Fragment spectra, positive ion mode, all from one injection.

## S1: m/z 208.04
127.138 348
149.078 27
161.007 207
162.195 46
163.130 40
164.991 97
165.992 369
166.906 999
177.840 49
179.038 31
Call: Likely inorganic or metal-containing ion. A better scan would help confirm this. tR 20.5 min.

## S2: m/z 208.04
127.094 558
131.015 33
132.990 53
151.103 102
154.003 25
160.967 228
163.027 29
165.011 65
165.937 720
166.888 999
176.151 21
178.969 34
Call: Likely inorganic or metal-containing ion. A better scan would help confirm this. tR 21.3 min.

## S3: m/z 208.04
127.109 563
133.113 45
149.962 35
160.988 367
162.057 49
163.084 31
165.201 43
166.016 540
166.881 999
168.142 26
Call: Likely inorganic or metal-containing ion. A better scan would help confirm this. tR 21.3 min.

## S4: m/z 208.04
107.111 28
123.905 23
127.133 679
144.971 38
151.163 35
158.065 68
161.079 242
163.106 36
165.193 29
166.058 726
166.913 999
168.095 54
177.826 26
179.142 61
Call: Likely inorganic or metal-containing ion. A better scan would help confirm this. tR 21.2 min.

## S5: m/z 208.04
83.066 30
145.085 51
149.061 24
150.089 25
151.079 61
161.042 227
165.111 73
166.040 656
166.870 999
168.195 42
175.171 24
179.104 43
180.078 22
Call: Likely inorganic or metal-containing ion. A better scan would help confirm this. tR 21.1 min.

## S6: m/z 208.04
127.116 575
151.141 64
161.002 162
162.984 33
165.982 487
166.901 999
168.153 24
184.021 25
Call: Likely inorganic or metal-containing ion. tR 21.5 min.

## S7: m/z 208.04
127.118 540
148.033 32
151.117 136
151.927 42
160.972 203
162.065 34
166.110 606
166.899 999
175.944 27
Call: Likely inorganic or metal-containing ion. A better scan would help confirm this. tR 20.5 min.

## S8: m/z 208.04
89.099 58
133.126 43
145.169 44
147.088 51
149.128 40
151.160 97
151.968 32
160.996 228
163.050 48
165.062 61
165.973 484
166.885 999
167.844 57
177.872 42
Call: Likely inorganic or metal-containing ion. A better scan would help confirm this. tR 20.5 min.

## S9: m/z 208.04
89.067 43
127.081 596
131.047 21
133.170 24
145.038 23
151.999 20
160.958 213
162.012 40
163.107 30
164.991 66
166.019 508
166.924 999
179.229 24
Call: Likely inorganic or metal-containing ion. A better scan would help confirm this. tR 21.4 min.

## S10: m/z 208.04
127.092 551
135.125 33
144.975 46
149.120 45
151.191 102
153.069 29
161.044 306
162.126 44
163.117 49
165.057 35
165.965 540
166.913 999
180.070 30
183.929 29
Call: Likely inorganic or metal-containing ion. A better scan would help confirm this. tR 21.0 min.

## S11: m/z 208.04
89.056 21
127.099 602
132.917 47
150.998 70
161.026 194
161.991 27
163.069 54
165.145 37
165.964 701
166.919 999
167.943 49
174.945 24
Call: Likely inorganic or metal-containing ion. A better scan would help confirm this. tR 21.2 min.

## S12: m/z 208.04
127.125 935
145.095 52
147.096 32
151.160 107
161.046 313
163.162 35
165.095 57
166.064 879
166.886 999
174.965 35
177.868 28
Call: Likely inorganic or metal-containing ion. A better scan would help confirm this. tR 21.4 min.

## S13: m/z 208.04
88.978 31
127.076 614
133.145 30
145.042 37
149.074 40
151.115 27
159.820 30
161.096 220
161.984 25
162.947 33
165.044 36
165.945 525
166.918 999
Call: Likely inorganic or metal-containing ion. A better scan would help confirm this. tR 21.2 min.

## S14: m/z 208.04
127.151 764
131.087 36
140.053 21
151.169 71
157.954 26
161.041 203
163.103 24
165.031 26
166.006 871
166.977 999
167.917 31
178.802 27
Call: Likely inorganic or metal-containing ion. A better scan would help confirm this. tR 21.4 min.

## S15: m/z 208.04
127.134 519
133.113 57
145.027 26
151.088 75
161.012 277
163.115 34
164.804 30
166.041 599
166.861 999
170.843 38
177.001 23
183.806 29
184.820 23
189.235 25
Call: Likely inorganic or metal-containing ion. A better scan would help confirm this. tR 21.4 min.

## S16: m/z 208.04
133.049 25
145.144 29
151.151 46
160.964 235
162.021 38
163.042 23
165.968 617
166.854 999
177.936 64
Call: Likely inorganic or metal-containing ion. A better scan would help confirm this. tR 20.6 min.

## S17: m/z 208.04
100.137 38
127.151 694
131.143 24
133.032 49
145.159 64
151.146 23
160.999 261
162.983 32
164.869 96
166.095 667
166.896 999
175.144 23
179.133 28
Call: Likely inorganic or metal-containing ion. A better scan would help confirm this. tR 21.4 min.

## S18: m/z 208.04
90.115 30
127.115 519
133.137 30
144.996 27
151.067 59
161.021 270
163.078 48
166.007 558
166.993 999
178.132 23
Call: Likely inorganic or metal-containing ion. A better scan would help confirm this. tR 20.5 min.

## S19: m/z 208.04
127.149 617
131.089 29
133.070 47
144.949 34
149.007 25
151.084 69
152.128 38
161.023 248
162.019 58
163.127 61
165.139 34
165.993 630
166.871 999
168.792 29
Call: Likely inorganic or metal-containing ion. A better scan would help confirm this. tR 21.3 min.

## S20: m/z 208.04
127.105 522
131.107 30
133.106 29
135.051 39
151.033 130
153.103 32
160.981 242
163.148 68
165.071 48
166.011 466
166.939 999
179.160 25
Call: Likely inorganic or metal-containing ion. A better scan would help confirm this. tR 21.1 min.

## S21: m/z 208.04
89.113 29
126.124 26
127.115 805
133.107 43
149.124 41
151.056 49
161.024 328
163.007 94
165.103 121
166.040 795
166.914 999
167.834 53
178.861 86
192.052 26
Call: Likely inorganic or metal-containing ion. A better scan would help confirm this. tR 21.2 min.

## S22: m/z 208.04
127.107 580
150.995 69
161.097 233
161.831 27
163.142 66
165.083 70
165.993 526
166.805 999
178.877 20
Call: Likely inorganic or metal-containing ion. A better scan would help confirm this. tR 21.3 min.

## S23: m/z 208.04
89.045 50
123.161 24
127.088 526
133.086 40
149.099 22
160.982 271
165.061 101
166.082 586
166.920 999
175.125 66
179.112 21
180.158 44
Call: Likely inorganic or metal-containing ion. A better scan would help confirm this. tR 20.4 min.

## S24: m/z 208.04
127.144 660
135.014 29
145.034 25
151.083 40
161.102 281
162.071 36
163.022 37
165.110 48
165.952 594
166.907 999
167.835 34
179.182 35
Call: Likely inorganic or metal-containing ion. A better scan would help confirm this. tR 21.1 min.

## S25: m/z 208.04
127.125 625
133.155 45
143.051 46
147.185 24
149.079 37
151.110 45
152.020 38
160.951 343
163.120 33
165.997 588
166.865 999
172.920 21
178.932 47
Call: Likely inorganic or metal-containing ion. A better scan would help confirm this. tR 21.3 min.

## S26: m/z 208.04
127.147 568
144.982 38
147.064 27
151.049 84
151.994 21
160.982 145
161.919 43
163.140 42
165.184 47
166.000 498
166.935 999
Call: Likely inorganic or metal-containing ion. A better scan would help confirm this. tR 21.2 min.

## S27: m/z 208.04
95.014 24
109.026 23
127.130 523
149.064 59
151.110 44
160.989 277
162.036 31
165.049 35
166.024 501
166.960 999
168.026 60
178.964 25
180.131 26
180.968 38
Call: Likely inorganic or metal-containing ion. A better scan would help confirm this. tR 20.6 min.

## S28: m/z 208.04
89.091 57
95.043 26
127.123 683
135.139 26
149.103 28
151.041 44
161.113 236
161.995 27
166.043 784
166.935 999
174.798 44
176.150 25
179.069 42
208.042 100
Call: Likely inorganic or metal-containing ion. A better scan would help confirm this. tR 20.6 min.

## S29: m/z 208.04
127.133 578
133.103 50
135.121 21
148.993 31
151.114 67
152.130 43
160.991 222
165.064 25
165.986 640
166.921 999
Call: Likely inorganic or metal-containing ion. A better scan would help confirm this. tR 20.5 min.

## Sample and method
Organism or sample type: Thalassiosira pseudonana
Acquired on: Thermo Scientific LTQ FT Ultra
Preparation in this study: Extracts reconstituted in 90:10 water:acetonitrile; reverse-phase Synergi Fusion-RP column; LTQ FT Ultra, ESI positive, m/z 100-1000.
Sample metadata: extract: 90:10 water:acetonitrile; method: reverse phase LC, LTQ FT Ultra, ESI positive
Title: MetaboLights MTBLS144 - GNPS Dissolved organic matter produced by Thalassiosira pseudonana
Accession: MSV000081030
